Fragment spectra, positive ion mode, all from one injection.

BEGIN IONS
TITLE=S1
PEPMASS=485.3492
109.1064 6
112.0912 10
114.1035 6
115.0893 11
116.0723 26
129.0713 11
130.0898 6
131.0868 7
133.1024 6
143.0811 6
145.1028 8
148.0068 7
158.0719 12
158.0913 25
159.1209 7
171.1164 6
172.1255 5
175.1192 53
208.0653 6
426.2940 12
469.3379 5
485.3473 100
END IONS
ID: Likely formula C28H44N4O3 ([M+H]+, ion C28H45N4O3+). Retention 5.5 min.

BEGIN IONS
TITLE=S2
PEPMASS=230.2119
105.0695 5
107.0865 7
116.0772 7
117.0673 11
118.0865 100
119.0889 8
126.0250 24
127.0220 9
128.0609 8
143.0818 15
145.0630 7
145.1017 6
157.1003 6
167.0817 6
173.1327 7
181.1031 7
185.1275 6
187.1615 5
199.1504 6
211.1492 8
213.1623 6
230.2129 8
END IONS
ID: Fragments with one fitting formula: 118.0865 C5H12NO2+. Retention 4.2 min.

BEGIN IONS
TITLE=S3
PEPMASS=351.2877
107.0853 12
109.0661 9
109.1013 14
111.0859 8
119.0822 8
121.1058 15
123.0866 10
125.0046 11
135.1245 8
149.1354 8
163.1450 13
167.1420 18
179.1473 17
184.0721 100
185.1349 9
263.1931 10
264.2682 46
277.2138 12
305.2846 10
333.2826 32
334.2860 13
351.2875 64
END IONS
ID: Losses from the precursor: CH2O2 to 305.2846. Fragments with one fitting formula: 109.1013 C8H13+, 107.0853 C8H11+. Retention 7.8 min.

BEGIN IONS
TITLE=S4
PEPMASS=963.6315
96.0768 7
135.0042 7 C2H3N2O5+
158.9636 11
184.0694 8
188.0382 7
216.9248 7
226.9543 13 C3HNO11+•
264.2028 12
264.2686 100 C18H34N+
265.2737 22
266.2533 9
274.0926 26 C11H16NO7+
282.2723 14
289.9905 7
474.4699 18 C32H60NO+
492.4767 65 C32H62NO2+
493.4398 12 C35H57O+
493.4861 12
528.4457 7
655.5187 8 C38H71O8+
697.5007 7 C38H69N2O9+
716.6487 7 C46H86NO4+
END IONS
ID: Best ion formula, uncertain: C49H91N2O16+. Likely class: Sphingolipids. Retention 8.4 min.
Ranked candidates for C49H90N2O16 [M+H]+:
  GM4 d18:1/14:0, CCCCCCCCCCCCCC=CC(O)C(COC1OC(CO)C(O)C(OC2(C(=O)O)CC(O)C(NC(C)=O)C(C(O)C(O)CO)O2)C1O)NC(=O)CCCCCCCCCCCCC 0.19
  GM4 d20:1/12:0, CCCCCCCCCCCCCCCC=CC(O)C(COC1OC(CO)C(O)C(OC2(C(=O)O)CC(O)C(NC(C)=O)C(C(O)C(O)CO)O2)C1O)NC(=O)CCCCCCCCCCC 0.08
  GM4 d18:0/14:1, CCCCC=CCCCCCCCC(=O)NC(COC1OC(CO)C(O)C(OC2(C(=O)O)CC(O)C(NC(C)=O)C(C(O)C(O)CO)O2)C1O)C(O)CCCCCCCCCCCCCCC 0.04
  none of these 0.69

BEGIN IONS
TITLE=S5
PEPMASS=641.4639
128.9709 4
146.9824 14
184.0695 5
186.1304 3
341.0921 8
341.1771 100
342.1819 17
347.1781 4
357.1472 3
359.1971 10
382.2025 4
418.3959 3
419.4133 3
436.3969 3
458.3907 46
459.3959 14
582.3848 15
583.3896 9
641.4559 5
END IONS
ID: Best ion formula, uncertain: C33H67N2NaO6P+. This ion alone may not settle the call. Retention 6.9 min.

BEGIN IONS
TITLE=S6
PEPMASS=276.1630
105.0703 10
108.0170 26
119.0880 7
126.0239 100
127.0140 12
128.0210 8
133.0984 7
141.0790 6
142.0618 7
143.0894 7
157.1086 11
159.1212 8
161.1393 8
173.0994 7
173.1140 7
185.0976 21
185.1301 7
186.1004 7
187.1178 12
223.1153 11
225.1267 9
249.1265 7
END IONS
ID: Fragments with one fitting formula: 161.1393 C6H17N4O+. Retention 3.6 min.

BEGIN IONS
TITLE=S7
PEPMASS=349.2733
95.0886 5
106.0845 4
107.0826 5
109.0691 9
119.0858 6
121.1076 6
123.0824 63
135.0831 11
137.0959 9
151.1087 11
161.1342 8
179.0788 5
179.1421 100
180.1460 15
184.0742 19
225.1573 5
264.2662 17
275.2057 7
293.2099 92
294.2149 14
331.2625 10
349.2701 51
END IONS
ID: Losses from the precursor: H2O to 331.2625, C4H8 to 293.2099. Fragments with one fitting formula: 119.0858 C9H11+. Retention 6.6 min.

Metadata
Source given for the study: animalia
Acquired on: maXis
Preparation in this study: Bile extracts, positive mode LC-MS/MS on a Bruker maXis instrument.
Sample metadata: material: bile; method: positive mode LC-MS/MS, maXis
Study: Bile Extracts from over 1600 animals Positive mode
